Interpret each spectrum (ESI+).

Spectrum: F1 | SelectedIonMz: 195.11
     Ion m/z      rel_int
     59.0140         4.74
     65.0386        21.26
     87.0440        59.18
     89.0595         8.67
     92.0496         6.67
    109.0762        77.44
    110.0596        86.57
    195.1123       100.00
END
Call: Low-mass fragments fit 89.0595 C4H9O2+, 87.0440 C4H7O2+. Formula: undetermined. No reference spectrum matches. Eluted at 11.3 min.

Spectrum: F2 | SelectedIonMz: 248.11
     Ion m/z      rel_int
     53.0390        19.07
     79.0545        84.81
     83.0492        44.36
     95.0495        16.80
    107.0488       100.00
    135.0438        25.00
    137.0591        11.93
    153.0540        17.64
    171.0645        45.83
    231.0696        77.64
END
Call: Low-mass fragments fit 107.0488 C7H7O+, 95.0495 C6H7O+, 83.0492 C5H7O+, 79.0545 C6H7+, 53.0390 C4H5+. Formula: undetermined. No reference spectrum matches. Eluted at 11.3 min.

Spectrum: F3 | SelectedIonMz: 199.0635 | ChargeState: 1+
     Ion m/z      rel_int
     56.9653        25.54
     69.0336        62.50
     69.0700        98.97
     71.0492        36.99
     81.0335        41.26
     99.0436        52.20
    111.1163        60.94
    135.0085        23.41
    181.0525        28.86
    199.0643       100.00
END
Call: Low-mass fragments fit 81.0335 C5H5O+, 71.0492 C4H7O+, 69.0700 C5H9+, 69.0336 C4H5O+. Formula: undetermined. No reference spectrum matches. Eluted at 10.3 min.

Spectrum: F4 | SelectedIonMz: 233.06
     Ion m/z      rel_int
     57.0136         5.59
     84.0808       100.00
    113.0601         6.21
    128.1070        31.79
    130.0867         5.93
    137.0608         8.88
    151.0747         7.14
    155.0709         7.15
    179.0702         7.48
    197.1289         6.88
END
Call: Low-mass fragments fit 130.0867 C6H12NO2+, 113.0601 C6H9O2+, 84.0808 C5H10N+. Possible markers: 84.0808 (lysine or pipecolate immonium). Formula: undetermined. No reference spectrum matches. Eluted at 11.5 min.

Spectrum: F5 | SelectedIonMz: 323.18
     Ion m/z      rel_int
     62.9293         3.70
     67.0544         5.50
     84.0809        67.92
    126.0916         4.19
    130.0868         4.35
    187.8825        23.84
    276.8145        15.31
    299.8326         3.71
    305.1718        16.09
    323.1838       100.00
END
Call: Low-mass fragments fit 130.0868 C6H12NO2+, 126.0916 C7H12NO+, 84.0809 C5H10N+, 67.0544 C5H7+. Possible markers: 84.0809 (lysine or pipecolate immonium). Formula: undetermined. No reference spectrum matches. Eluted at 11.7 min.

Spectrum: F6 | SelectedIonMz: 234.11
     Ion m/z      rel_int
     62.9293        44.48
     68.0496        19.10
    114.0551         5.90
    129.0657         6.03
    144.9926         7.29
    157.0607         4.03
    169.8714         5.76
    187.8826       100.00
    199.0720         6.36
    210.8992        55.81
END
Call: Low-mass fragments fit 129.0657 C5H9N2O2+, 114.0551 C5H8NO2+, 68.0496 C4H6N+. Formula: undetermined. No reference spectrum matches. Eluted at 10.7 min.

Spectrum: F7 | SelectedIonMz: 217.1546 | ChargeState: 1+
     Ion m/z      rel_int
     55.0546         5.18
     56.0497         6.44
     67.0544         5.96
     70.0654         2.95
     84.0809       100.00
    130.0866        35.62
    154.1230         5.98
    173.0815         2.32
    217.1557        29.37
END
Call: Low-mass fragments fit 154.1230 C9H16NO+, 130.0866 C6H12NO2+, 84.0809 C5H10N+, 67.0544 C5H7+, 56.0497 C3H6N+, 55.0546 C4H7+. Possible markers: 84.0809 (lysine or pipecolate immonium). Formula: undetermined. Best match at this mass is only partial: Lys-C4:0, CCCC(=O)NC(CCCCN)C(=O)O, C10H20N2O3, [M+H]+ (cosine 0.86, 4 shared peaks). Eluted at 11.4 min.

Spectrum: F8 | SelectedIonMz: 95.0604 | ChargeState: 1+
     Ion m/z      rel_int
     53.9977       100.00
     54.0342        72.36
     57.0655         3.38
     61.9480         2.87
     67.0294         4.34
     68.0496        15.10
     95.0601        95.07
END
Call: Low-mass fragments fit 68.0496 C4H6N+, 54.0342 C3H4N+. Formula: undetermined. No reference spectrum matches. Eluted at 11.6 min.

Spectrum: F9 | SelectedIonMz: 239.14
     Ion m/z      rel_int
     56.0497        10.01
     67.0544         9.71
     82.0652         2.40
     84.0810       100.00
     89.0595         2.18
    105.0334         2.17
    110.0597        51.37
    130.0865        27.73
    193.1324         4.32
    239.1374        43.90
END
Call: Low-mass fragments fit 130.0865 C6H12NO2+, 110.0597 C6H8NO+, 84.0810 C5H10N+, 67.0544 C5H7+, 56.0497 C3H6N+. Possible markers: 84.0810 (lysine or pipecolate immonium). Formula: undetermined. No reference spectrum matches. Eluted at 11.2 min.

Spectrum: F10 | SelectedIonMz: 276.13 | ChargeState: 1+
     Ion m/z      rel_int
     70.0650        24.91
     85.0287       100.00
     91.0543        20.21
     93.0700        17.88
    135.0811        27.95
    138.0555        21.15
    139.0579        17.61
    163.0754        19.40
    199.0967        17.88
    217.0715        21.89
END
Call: Low-mass fragments fit 93.0700 C7H9+, 91.0543 C7H7+, 70.0650 C4H8N+. Possible markers: 91.0543 (benzyl or tropylium), 70.0650 (proline immonium). Formula: undetermined. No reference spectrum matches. Eluted at 10.2 min.

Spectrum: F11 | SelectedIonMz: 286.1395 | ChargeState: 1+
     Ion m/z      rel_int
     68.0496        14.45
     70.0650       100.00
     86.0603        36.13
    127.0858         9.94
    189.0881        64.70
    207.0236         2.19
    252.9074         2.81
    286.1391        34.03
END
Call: Low-mass fragments fit 86.0603 C4H8NO+, 70.0650 C4H8N+, 68.0496 C4H6N+. Possible markers: 70.0650 (proline immonium). Formula: undetermined. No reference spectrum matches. Eluted at 11.2 min.

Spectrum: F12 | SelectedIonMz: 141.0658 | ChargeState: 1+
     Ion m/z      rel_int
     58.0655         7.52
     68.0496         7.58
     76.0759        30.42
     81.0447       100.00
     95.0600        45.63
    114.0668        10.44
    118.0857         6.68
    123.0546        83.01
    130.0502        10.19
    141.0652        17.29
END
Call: Low-mass fragments fit 95.0600 C5H7N2+, 81.0447 C4H5N2+, 76.0759 C3H10NO+, 68.0496 C4H6N+, 58.0655 C3H8N+. Formula: undetermined. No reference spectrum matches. Eluted at 9.6 min.

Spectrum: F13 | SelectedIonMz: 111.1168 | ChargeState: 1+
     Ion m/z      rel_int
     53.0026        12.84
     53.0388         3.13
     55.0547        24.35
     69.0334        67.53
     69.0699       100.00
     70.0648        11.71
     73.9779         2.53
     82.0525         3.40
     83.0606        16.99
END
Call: Low-mass fragments fit 69.0699 C5H9+, 55.0547 C4H7+. Formula: undetermined. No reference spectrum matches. Eluted at 11.3 min.

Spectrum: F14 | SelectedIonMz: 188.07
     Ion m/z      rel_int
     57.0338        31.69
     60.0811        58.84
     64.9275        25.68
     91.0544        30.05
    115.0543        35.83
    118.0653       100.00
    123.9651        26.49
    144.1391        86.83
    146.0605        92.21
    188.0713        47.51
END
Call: Low-mass fragments fit 118.0653 C8H8N+, 115.0543 C9H7+, 91.0544 C7H7+, 60.0811 C3H10N+, 57.0338 C3H5O+. Possible markers: 91.0544 (benzyl or tropylium). Formula: undetermined. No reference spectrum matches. Eluted at 10.3 min.

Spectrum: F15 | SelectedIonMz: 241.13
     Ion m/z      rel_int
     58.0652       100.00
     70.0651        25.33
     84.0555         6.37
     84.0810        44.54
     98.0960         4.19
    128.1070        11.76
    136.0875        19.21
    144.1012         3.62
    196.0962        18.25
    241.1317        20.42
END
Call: Low-mass fragments fit 128.1070 C7H14NO+, 84.0810 C5H10N+, 84.0555 C3H6N3+, 70.0651 C4H8N+, 58.0652 C3H8N+. Possible markers: 84.0810 (lysine or pipecolate immonium), 70.0651 (proline immonium). Formula: undetermined. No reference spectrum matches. Eluted at 9.8 min.

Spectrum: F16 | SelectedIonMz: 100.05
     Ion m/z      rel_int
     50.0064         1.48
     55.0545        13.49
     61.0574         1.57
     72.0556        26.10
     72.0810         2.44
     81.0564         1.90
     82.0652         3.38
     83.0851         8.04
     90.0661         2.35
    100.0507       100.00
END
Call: Low-mass fragments fit 72.0556 C2H6N3+. Formula: undetermined. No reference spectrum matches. Eluted at 10.5 min.

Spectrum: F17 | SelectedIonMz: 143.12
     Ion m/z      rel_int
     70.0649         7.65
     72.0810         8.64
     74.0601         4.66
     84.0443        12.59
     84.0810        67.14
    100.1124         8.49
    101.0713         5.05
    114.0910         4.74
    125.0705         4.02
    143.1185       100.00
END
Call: Low-mass fragments fit 101.0713 C4H9N2O+, 100.1124 C6H14N+, 84.0810 C5H10N+, 72.0810 C4H10N+. Possible markers: 84.0810 (lysine or pipecolate immonium). Formula: undetermined. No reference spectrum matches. Eluted at 9.8 min.

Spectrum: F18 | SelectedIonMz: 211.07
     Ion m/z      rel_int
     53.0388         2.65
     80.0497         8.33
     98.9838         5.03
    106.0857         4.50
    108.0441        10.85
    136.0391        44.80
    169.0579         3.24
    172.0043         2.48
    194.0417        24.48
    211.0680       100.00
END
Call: Low-mass fragments fit 108.0441 C6H6NO+, 80.0497 C5H6N+, 53.0388 C4H5+. Formula: undetermined. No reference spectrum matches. Eluted at 9.8 min.

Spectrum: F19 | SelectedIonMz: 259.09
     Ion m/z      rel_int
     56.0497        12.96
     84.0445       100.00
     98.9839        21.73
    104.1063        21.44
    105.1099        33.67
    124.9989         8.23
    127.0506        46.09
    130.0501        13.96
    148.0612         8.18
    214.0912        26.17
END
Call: Low-mass fragments fit 130.0501 C5H8NO3+, 84.0445 C4H6NO+, 56.0497 C3H6N+. Possible markers: 84.0445 (glutamate or glutamine fragment). Formula: undetermined. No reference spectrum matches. Eluted at 11.6 min.

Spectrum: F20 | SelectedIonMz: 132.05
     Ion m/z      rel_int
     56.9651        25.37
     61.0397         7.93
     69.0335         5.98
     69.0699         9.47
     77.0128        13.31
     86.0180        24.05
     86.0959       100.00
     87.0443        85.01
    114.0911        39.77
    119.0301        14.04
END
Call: Formula: undetermined. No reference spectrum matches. Eluted at 10.1 min.

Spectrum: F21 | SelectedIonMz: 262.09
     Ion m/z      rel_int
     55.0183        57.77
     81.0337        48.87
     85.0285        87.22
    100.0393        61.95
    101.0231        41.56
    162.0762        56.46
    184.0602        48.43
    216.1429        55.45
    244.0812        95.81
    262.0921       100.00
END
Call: Low-mass fragments fit 162.0762 C6H12NO4+, 101.0231 C4H5O3+, 100.0393 C4H6NO2+, 85.0285 C4H5O2+, 81.0337 C5H5O+, 55.0183 C3H3O+. Formula: undetermined. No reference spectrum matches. Eluted at 11.6 min.

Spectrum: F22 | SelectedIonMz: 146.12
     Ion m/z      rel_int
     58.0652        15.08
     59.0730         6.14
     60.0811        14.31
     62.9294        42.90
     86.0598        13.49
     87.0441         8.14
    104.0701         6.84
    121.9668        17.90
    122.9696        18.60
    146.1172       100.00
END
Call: Formula: undetermined. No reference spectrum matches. Eluted at 10.3 min.

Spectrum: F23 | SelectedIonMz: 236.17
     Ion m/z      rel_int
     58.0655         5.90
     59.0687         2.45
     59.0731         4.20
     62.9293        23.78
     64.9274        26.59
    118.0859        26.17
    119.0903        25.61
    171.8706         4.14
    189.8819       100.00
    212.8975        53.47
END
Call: Low-mass fragments fit 58.0655 C3H8N+. Formula: undetermined. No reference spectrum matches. Eluted at 9.9 min.

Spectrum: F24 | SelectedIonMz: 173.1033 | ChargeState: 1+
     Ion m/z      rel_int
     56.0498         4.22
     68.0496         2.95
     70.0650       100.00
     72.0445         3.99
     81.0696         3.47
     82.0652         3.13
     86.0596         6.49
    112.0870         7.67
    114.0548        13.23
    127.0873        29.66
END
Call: Low-mass fragments fit 114.0548 C5H8NO2+, 112.0870 C5H10N3+, 86.0596 C4H8NO+, 70.0650 C4H8N+. Possible markers: 70.0650 (proline immonium). Formula: undetermined. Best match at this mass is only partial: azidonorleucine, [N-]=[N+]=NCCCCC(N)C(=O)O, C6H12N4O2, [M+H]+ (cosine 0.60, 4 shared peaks). Eluted at 11.7 min.

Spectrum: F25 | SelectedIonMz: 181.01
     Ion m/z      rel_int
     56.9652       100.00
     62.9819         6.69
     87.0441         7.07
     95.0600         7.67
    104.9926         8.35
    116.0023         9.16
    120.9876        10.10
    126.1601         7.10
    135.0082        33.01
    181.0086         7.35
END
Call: Formula: undetermined. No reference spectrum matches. Eluted at 11.1 min.

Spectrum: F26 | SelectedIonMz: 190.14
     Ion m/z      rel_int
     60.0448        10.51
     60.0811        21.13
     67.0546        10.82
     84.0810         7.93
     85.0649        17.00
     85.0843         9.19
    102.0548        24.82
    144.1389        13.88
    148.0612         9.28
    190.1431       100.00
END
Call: Formula: undetermined. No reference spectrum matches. Eluted at 10.9 min.

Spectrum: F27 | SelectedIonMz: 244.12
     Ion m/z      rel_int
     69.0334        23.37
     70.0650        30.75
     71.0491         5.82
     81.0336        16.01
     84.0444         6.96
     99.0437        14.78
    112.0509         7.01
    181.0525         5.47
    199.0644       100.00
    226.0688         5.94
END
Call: Low-mass fragments fit 112.0509 C4H6N3O+, 84.0444 C4H6NO+, 81.0336 C5H5O+, 71.0491 C4H7O+, 70.0650 C4H8N+, 69.0334 C4H5O+. Possible markers: 70.0650 (proline immonium). Formula: undetermined. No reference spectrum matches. Eluted at 10.4 min.

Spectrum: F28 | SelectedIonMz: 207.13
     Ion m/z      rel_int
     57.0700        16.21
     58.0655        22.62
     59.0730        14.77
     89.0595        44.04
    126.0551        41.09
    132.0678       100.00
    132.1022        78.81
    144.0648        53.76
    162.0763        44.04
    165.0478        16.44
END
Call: Low-mass fragments fit 132.1022 C6H14NO2+. Formula: undetermined. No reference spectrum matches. Eluted at 9.7 min.

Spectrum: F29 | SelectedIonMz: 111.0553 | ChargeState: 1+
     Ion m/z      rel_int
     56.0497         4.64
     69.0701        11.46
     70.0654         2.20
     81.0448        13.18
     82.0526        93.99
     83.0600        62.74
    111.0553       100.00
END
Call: Low-mass fragments fit 83.0600 C4H7N2+, 81.0448 C4H5N2+. Formula: undetermined. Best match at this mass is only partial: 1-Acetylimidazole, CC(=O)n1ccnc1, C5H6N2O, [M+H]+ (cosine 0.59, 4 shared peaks). Eluted at 10.3 min.

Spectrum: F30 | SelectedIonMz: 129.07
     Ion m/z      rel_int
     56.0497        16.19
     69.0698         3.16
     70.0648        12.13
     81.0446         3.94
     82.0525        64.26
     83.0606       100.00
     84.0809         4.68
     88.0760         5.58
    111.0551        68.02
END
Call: Formula: undetermined. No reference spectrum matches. Eluted at 9.7 min.

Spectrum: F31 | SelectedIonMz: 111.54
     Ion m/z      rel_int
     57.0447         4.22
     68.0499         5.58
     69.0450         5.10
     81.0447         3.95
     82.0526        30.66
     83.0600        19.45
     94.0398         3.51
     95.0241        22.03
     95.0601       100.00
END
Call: Formula: undetermined. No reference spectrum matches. Eluted at 10.1 min.

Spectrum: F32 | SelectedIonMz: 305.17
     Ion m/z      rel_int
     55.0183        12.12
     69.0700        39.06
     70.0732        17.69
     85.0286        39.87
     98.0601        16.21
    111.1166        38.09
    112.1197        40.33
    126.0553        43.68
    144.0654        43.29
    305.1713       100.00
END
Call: Low-mass fragments fit 144.0654 C6H10NO3+, 126.0553 C6H8NO2+, 111.1166 C8H15+, 98.0601 C5H8NO+, 85.0286 C4H5O2+, 69.0700 C5H9+, 55.0183 C3H3O+. Formula: undetermined. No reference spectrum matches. Eluted at 10.4 min.

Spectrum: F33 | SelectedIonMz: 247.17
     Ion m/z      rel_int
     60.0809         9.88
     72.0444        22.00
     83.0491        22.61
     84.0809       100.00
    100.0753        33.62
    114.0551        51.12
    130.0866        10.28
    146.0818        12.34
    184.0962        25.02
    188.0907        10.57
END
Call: Low-mass fragments fit 84.0809 C5H10N+, 83.0491 C5H7O+, 60.0809 C3H10N+. Possible markers: 84.0809 (lysine or pipecolate immonium). Formula: undetermined. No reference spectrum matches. Eluted at 11.3 min.

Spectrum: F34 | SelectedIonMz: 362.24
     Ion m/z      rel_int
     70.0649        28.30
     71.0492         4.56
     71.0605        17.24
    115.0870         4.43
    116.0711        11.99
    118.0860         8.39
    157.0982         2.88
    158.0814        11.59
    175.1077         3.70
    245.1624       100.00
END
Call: Low-mass fragments fit 158.0814 C7H12NO3+, 118.0860 C5H12NO2+, 116.0711 C5H10NO2+, 71.0605 C3H7N2+, 70.0649 C4H8N+. Possible markers: 70.0649 (proline immonium). Formula: undetermined. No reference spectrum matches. Eluted at 10.0 min.

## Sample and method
Organism or sample type: Homo sapiens
Mass spectrometer: Q Exactive
Preparation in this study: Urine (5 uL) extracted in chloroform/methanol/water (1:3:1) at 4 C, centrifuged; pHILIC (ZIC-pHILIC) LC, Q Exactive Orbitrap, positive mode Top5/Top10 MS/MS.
Sample: method: pHILIC, Q Exactive, positive mode MS/MS; material: urine; smoking: NonSmoker; clinical group: resistant hypertension patients; extract: chloroform/methanol/water (1:3:1)
Data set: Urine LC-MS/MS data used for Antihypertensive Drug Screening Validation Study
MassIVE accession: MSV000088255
